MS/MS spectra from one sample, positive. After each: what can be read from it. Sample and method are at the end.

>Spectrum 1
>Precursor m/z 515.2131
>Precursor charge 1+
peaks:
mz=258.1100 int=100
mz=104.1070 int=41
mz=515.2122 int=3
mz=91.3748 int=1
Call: Ion formula C16H41N2O12P2+; adduct and structure open. Likely class: Glycerophospholipids.
Assigned peaks: 104.1070: C5H14NO+ | 258.1100: C8H21NO6P+ | 515.2122: C16H41N2O12P2+ (precursor)

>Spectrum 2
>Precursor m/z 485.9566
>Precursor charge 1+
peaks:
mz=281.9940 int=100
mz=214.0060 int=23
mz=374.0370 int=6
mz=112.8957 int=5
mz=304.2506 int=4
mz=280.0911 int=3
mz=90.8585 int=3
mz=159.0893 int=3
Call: Probably not a sample metabolite as such: salt cluster ion, C9H11NO12Na7+.

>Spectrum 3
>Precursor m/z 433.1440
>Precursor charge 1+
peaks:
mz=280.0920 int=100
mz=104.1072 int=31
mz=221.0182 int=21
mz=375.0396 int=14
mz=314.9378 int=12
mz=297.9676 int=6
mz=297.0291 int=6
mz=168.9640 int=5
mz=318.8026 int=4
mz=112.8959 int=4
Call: Fragments with one fitting formula: 104.1072 C5H14NO+. Candidate ion formulas, none certain: C15H26N2NaO11+ (score 0.16, explains 52%).

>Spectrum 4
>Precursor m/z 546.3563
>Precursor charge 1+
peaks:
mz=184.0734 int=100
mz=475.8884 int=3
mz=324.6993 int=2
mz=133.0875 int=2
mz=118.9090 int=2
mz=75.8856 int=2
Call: Tentatively the lipid LPC 20:3 (C28H52NO7P, [M+H]+).
Assigned peaks: 184.0734: C5H15NO4P+

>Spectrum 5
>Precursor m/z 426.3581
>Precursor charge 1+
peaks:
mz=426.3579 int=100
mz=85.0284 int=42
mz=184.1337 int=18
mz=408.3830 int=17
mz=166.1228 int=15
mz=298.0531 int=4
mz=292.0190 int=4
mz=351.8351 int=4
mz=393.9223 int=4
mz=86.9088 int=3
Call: Fragments with one fitting formula: 166.1228 C10H16NO+, 85.0284 C4H5O2+.

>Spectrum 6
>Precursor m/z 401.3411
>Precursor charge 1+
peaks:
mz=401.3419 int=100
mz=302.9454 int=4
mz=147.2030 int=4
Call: Ion formula C27H45O2+; adduct and structure open. A better scan would help confirm this.

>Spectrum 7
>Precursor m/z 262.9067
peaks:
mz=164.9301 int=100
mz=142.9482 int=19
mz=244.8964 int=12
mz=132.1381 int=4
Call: Likely inorganic or metal-containing ion.

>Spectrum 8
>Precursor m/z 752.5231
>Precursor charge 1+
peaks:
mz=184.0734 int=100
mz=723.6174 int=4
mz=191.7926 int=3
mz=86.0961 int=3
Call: C42H75NO8P+; most likely C42H74NO8P as [M+H]+. No structure assigned. Likely class: Glycerophospholipids.
Assigned peaks: 184.0734: C5H15NO4P+

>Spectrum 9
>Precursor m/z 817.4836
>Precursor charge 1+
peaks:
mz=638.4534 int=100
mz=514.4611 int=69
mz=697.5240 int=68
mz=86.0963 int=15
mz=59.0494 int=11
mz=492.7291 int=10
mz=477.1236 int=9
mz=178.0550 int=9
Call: Fragments with one fitting formula: 86.0963 C5H12N+, 59.0494 C3H7O+.

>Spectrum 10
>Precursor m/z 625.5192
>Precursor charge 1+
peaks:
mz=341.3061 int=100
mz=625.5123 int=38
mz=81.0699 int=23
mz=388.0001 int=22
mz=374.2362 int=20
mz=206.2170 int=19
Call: Fragments with one fitting formula: 81.0699 C6H9+. Candidate ion formulas, none certain: C41H69O4+ (score 0.28, explains 52%).

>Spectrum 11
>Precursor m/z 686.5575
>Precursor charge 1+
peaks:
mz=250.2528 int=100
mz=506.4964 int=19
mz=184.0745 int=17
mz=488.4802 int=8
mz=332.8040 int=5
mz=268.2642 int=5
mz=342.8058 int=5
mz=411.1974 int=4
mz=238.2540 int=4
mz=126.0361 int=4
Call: Best ion formula, uncertain: C39H76NO8+. Another ion of the same compound would help confirm this.
Assigned peaks: 238.2540: C16H32N+ | 250.2528: C17H32N+ | 268.2642: C17H34NO+

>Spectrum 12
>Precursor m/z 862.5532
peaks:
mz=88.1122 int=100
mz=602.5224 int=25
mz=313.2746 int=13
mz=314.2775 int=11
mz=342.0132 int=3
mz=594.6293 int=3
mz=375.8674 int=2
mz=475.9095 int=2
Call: Ion formula C45H82O13P+; adduct and structure open. The selected precursor is its M+1 isotope peak.

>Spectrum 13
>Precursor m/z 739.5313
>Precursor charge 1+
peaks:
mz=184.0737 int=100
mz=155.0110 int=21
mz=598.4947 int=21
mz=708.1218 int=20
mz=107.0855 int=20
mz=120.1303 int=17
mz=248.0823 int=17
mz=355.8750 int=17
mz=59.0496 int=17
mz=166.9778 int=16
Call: Fragments with one fitting formula: 107.0855 C8H11+, 59.0496 C3H7O+.

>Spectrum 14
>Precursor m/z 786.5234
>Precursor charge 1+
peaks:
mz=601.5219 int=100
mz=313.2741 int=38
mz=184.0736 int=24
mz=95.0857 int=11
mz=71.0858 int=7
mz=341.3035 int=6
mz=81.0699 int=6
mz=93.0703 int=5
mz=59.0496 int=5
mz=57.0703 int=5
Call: Fragments with one fitting formula: 95.0857 C7H11+, 93.0703 C7H9+, 81.0699 C6H9+, 71.0858 C5H11+, 59.0496 C3H7O+.

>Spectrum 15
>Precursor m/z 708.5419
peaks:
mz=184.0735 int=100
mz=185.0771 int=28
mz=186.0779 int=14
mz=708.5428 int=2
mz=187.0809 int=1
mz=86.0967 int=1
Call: Tentatively the lipid PC 30:0 (C38H76NO8P, [M+H]+). The selected precursor is its M+2 isotope peak.

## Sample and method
Species: Homo sapiens
Mass spectrometer: Thermo Q Exactive Orbitrap
Material: LNCaP AI cells
Method: positive polarity, reversed-phase C18
Extract: butanol-methanol (1:1)
Strain: LNCaP AI
Sample: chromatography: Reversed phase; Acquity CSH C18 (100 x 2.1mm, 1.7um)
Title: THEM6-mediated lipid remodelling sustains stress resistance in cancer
